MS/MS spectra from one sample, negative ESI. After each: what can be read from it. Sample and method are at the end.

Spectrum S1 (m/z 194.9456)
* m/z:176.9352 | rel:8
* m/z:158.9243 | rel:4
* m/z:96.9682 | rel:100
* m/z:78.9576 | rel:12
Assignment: Likely inorganic or metal-containing ion. It comes off at 77 s. Collision energy 30.

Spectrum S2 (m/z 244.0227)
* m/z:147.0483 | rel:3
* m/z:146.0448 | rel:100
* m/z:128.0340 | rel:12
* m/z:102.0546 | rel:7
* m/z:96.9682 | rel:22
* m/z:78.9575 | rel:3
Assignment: Tentative composition C5H11NO8P-. It comes off at 77 s. Collision energy 30.
Annotated peaks: 146.0448 C5H8NO4- (H3PO4 lost); 128.0340 C5H6NO3-; 102.0546 C4H8NO2-; 96.9682 H2O4P-

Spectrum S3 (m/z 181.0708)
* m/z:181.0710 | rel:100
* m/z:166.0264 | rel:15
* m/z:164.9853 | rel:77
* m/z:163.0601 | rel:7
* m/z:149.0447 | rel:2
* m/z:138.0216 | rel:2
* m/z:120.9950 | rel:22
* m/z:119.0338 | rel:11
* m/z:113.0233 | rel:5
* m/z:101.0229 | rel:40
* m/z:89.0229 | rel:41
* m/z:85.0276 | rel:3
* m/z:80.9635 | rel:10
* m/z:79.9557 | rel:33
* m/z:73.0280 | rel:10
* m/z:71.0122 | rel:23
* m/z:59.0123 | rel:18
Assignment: [M-H]- of C6H14O6; a weak lead is Mannitol, OCC(O)C(O)C(O)C(O)CO or something close to it. It comes off at 79 s. Collision energy 30.

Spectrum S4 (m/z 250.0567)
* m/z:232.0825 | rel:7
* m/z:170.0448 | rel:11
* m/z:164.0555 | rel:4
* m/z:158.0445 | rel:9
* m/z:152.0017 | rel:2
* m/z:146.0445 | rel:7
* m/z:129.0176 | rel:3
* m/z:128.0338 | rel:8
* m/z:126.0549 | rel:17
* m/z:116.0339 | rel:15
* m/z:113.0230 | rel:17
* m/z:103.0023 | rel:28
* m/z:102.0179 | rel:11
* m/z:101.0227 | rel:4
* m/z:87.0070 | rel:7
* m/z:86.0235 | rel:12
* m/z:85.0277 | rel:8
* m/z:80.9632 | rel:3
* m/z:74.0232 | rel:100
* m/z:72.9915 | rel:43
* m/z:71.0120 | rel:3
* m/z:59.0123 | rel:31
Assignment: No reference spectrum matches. Ranked ion formulas (unconfirmed): C8H12NO8- 0.75. The first would be C8H13NO8 as [M-H]-. Under C8H12NO8-: peaks explained: 170.0448 C7H8NO4-, 158.0445 C6H8NO4-, 146.0445 C5H8NO4-, 128.0338 C5H6NO3-, 126.0549 C6H8NO2-, 116.0339 C4H6NO3-, 113.0230 C5H5O3-, 103.0023 C3H3O4-, 102.0179 C3H4NO3-, 87.0070 C3H3O3-, 86.0235 C3H4NO2-, 85.0277 C4H5O2-, 74.0232 C2H4NO2-, 72.9915 C2HO3-, 59.0123 C2H3O2-. Neutral losses: C6H8O6 to 74.0232. It comes off at 79 s. Collision energy 30.

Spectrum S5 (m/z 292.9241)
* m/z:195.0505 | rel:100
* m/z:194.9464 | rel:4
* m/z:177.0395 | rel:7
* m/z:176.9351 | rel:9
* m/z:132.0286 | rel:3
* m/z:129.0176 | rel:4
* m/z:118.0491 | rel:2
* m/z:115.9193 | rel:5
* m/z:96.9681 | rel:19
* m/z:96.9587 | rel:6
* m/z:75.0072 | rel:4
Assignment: Likely inorganic or metal-containing ion. This scan alone may not settle the call. It comes off at 79 s. Collision energy 30.

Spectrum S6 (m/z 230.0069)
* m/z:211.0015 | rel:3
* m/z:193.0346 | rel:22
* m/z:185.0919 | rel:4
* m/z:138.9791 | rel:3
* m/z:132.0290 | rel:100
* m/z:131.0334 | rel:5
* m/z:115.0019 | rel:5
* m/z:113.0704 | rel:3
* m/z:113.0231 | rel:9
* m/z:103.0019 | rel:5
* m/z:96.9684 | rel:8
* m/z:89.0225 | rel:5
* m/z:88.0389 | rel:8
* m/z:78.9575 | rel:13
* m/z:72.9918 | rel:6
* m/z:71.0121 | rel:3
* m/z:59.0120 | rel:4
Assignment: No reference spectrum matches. No confident formula. Neutral losses: H3PO4 to 132.0290. Small ions: 103.0019 C3H3O4-, 88.0389 C3H6NO2-, 72.9918 C2HO3-. It comes off at 80 s. Collision energy 30.

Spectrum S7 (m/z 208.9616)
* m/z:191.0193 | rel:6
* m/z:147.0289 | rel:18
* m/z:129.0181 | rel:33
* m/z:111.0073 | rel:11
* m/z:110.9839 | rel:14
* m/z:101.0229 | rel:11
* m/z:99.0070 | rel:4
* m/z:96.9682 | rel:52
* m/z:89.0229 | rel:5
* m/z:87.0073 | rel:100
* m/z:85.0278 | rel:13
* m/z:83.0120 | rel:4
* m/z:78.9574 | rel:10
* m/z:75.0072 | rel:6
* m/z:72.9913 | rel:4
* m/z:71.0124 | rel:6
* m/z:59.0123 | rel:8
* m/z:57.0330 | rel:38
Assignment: Likely inorganic or metal-containing ion. This scan alone may not settle the call. The spectrum may be mixed. It comes off at 80 s. Collision energy 30.

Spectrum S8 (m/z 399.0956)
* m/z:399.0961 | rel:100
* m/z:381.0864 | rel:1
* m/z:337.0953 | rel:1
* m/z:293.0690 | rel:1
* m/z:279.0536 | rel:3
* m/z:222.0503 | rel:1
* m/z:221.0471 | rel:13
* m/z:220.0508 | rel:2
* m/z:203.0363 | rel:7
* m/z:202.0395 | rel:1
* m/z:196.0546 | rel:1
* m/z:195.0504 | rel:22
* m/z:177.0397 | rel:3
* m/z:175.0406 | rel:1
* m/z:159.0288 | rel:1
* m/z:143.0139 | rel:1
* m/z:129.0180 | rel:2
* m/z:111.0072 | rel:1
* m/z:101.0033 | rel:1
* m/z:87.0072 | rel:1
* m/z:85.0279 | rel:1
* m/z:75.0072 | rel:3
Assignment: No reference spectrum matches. Ranked ion formulas (unconfirmed): C15H19N4O7S- 0.31; C23H15N2O5- 0.08. Small ions: 75.0072 C2H3O3-. It comes off at 80 s. Collision energy 30.

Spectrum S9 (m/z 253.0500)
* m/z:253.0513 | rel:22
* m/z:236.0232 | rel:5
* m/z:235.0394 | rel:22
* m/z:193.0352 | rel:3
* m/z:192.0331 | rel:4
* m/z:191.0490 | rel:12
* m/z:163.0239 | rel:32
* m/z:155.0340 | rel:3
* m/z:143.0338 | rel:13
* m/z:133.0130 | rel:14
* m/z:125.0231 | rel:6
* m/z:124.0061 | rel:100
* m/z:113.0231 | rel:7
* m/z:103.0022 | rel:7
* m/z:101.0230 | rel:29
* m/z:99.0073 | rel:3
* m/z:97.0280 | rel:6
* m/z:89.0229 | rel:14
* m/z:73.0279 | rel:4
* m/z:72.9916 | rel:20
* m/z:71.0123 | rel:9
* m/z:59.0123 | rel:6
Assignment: Tentative composition C8H14O7P-. May be an in-source fragment. It comes off at 81 s. Collision energy 30.
Annotated peaks: 143.0338 C6H7O4-; 125.0231 C6H5O3-; 113.0231 C5H5O3-; 103.0022 C3H3O4-; 101.0230 C4H5O3-; 97.0280 C5H5O2-; 89.0229 C3H5O3-; 72.9916 C2HO3-; 71.0123 C3H3O2-; 59.0123 C2H3O2-

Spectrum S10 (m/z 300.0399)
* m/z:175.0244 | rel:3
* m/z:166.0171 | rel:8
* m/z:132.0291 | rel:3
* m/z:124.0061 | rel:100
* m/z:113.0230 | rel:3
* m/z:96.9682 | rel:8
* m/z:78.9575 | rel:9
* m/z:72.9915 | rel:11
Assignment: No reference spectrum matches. No confident formula. Neutral losses: C6H8O6 to 124.0061. Small ions: 72.9915 C2HO3-. It comes off at 81 s. Collision energy 30.

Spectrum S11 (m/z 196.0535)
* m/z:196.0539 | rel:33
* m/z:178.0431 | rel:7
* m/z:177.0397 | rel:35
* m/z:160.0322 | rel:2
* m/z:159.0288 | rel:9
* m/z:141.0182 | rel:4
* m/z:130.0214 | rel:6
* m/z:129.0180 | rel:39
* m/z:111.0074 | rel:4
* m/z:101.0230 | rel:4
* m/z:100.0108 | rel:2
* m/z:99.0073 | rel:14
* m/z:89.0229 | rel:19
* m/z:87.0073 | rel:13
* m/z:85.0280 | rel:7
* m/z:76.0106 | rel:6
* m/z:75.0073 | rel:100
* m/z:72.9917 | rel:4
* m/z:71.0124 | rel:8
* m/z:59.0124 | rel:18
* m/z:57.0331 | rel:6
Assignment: [M-H]- of C6H12O7; a weak lead is Gluconic acid, O=C(O)C(O)C(O)C(O)C(O)CO or something close to it. The selected precursor is its M+1 isotope peak. It comes off at 82 s. Collision energy 30.

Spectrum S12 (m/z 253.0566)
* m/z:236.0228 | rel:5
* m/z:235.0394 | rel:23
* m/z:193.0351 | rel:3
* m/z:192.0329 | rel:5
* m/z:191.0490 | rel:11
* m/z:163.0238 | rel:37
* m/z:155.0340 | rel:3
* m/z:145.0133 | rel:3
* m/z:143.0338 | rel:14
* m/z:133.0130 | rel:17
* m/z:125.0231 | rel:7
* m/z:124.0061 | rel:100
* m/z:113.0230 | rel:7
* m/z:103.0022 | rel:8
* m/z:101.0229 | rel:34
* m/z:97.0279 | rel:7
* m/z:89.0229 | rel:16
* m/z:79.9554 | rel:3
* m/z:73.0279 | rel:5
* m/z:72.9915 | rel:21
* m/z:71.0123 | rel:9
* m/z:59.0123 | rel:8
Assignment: Ion formula C8H13O9-; adduct and structure open. This ion alone may not settle the call. It comes off at 82 s. Collision energy 30.
Annotated peaks: 163.0238 C5H7O6- (C3H6O3 lost); 143.0338 C6H7O4-; 133.0130 C4H5O5-; 125.0231 C6H5O3-; 113.0230 C5H5O3-; 103.0022 C3H3O4-; 101.0229 C4H5O3-; 97.0279 C5H5O2-; 89.0229 C3H5O3-; 73.0279 C3H5O2-; 72.9915 C2HO3-; 71.0123 C3H3O2-; 59.0123 C2H3O2-

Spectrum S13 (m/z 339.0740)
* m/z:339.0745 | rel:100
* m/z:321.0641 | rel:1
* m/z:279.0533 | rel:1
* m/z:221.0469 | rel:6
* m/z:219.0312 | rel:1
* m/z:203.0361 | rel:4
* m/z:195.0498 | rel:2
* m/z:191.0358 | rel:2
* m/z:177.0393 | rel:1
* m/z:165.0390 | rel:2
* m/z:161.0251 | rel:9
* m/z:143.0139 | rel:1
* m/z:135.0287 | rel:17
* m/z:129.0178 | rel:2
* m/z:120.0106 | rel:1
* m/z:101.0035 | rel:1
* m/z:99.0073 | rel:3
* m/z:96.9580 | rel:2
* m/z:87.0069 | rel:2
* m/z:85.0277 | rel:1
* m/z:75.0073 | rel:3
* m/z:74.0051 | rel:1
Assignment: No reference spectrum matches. Ranked ion formulas (unconfirmed): C13H15N4O5S- 0.14. Small ions: 87.0069 C3H3O3-, 75.0073 C2H3O3-. It comes off at 82 s. Collision energy 30.

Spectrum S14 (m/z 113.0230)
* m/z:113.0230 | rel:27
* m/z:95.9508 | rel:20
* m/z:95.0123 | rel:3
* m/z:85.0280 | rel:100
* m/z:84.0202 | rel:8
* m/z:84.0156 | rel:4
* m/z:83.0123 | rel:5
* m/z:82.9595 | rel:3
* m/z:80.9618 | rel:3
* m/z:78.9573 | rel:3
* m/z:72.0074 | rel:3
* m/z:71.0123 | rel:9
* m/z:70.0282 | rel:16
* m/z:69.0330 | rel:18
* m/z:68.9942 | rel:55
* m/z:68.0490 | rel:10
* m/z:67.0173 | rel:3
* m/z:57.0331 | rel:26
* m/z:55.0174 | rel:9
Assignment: Ion C5H5O3-, likely [M-H]- of C5H6O3; structure open. It comes off at 82 s. Collision energy 30.
Structure candidates for C5H6O3 [M-H]-, most likely first: 0.39 CC1=C(O)C(=O)CO1; 0.06 2-methyloxolane-3,4-dione, CC1OCC(=O)C1=O; 0.04 3-hydroxy-2H-pyran-5-one, O=C1C=C(O)COC1; 0.51 not listed
Annotated peaks: 113.0230 precursor; 85.0280 C4H5O2- (CO lost); 83.0123 C4H3O2- (CH2O lost); 71.0123 C3H3O2- (C2H2O lost); 69.0330 C4H5O- (CO2 lost); 57.0331 C3H5O- (C2O2 lost); 55.0174 C3H3O- (C2H2O2 lost)

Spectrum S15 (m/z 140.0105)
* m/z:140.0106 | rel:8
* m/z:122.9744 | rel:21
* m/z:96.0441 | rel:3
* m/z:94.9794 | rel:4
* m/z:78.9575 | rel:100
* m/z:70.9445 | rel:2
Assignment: Likely Ethanolamine phosphate, NCCOP(=O)(O)O (C2H8NO4P, [M-H]-). Likely class: Organic phosphoric acids and derivatives. It comes off at 82 s. Collision energy 30.
Structure candidates for C2H8NO4P [M-H]-, most likely first: 0.86 Ethanolamine phosphate, NCCOP(=O)(O)O; 0.14 not listed
Annotated peaks: 140.0106 precursor; 78.9575 O3P- metaphosphate

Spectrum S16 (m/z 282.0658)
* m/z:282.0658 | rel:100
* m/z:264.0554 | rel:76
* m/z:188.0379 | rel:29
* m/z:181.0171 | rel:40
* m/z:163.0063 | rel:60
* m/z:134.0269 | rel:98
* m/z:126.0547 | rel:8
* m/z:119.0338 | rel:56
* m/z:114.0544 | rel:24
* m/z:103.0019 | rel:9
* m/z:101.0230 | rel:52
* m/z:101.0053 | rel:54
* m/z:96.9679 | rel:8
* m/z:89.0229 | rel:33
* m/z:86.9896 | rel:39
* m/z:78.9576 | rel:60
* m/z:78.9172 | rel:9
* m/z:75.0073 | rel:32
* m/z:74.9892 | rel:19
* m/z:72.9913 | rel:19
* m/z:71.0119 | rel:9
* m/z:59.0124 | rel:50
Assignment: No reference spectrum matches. No confident formula. Neutral losses: H2O to 264.0554. Small ions: 103.0019 C3H3O4-, 89.0229 C3H5O3-, 75.0073 C2H3O3-, 72.9913 C2HO3-, 71.0119 C3H3O2-, 59.0124 C2H3O2-. Often a marker: 89.0229 (lactate); isomers are possible. It comes off at 83 s. Collision energy 30.

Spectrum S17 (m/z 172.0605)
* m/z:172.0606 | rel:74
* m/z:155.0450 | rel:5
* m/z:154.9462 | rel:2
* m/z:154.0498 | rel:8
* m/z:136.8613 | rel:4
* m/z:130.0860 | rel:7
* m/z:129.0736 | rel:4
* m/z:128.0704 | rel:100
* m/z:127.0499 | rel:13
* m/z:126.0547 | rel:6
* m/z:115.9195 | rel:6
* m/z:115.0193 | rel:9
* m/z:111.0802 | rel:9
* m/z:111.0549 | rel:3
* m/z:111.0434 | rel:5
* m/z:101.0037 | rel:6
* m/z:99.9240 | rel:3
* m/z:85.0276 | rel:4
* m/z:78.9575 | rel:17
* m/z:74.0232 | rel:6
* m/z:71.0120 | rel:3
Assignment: Ion formula C7H10NO4-; adduct and structure open. This scan alone may not settle the call. It comes off at 83 s. Collision energy 30.
Annotated peaks: 172.0606 precursor; 154.0498 C7H8NO3- (H2O lost); 128.0704 C6H10NO2- (CO2 lost); 126.0547 C6H8NO2- (CH2O2 lost); 111.0434 C6H7O2- (CH3NO2 lost); 74.0232 C2H4NO2- (C5H6O2 lost)

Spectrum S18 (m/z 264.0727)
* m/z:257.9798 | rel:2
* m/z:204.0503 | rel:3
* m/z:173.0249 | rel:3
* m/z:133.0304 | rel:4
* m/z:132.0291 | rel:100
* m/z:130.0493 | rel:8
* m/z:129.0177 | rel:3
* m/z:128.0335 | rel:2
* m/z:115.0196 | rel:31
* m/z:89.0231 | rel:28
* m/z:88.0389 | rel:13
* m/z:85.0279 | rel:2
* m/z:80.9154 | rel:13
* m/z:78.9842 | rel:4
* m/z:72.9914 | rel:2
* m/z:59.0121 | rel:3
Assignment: Tentative composition C9H14NO8-. This ion alone may not settle the call. It comes off at 84 s. Collision energy 30.
Annotated peaks: 132.0291 C4H6NO4-; 130.0493 C5H8NO3-; 89.0231 C3H5O3-; 88.0389 C3H6NO2-

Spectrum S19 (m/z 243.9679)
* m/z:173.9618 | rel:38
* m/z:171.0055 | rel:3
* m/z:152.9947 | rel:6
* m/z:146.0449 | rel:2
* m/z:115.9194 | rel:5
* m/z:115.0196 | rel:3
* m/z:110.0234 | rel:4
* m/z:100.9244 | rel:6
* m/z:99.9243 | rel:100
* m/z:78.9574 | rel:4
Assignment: Likely inorganic or metal-containing ion. It comes off at 84 s. Collision energy 30.

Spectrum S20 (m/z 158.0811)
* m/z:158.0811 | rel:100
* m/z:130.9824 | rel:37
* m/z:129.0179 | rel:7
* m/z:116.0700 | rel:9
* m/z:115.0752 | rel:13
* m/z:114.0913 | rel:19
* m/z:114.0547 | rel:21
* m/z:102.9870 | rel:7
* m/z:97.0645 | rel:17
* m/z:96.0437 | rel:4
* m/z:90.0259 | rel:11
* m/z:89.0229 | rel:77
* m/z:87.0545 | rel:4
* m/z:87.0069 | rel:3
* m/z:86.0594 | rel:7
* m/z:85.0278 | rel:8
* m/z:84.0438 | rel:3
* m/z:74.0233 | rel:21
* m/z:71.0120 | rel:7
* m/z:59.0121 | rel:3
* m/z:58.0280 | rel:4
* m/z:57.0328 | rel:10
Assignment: Ion C7H12NO3-, likely [M-H]- of C7H13NO3; structure open. It comes off at 85 s. Collision energy 30.
Annotated peaks: 158.0811 precursor; 116.0700 C5H10NO2- (C2H2O lost); 115.0752 C6H11O2- (HNCO lost); 114.0913 C6H12NO- (CO2 lost); 114.0547 C5H8NO2- (C2H4O lost); 97.0645 C6H9O- (CH3NO2 lost); 96.0437 C5H6NO- (C2H6O2 lost); 89.0229 C3H5O3- (C4H7N lost); 87.0069 C3H3O3- (C4H9N lost); 86.0594 C4H8NO- (C3H4O2 lost); 85.0278 C4H5O2- (C3H7NO lost); 74.0233 C2H4NO2- (C5H8O lost); 71.0120 C3H3O2- (C4H9NO lost); 59.0121 C2H3O2- (C5H9NO lost); 58.0280 C2H4NO-; 57.0328 C3H5O-

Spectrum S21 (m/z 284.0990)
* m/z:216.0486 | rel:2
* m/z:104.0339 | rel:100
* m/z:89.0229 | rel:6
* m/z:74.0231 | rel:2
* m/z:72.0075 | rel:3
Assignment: Ion C9H18NO9-, likely [M-H]- of C9H19NO9; structure open. It comes off at 86 s. Collision energy 30.
Structure candidates, most likely first: 0.16 NC(CO)C(=O)OC(O)C(O)C(O)C(O)C(O)CO as [M-H]- (in silico); 0.07 NC(CO)C(=O)OCC(O)C(O)C(O)CO as [M+HCOO]-; 0.77 not listed
Annotated peaks: 104.0339 C3H6NO3-; 89.0229 C3H5O3-

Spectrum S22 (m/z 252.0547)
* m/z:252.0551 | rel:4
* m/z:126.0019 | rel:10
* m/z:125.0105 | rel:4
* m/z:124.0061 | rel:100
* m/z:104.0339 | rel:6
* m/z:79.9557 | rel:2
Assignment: Ion C8H14NO6S-, likely [M-H]- of C8H15NO6S; structure open. This scan alone may not settle the call. It comes off at 86 s. Collision energy 30.
Annotated peaks: 252.0551 precursor; 124.0061 C2H6NO3S-; 104.0339 C3H6NO3-

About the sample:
Organism or sample type: Mus musculus
Mass spectrometer: Thermo Q Exactive Orbitrap
Sample metadata: strain: C57BL/6; time: day 21 after surgery; material: kidney; treatment: sham surgery; method: negative mode
Dataset: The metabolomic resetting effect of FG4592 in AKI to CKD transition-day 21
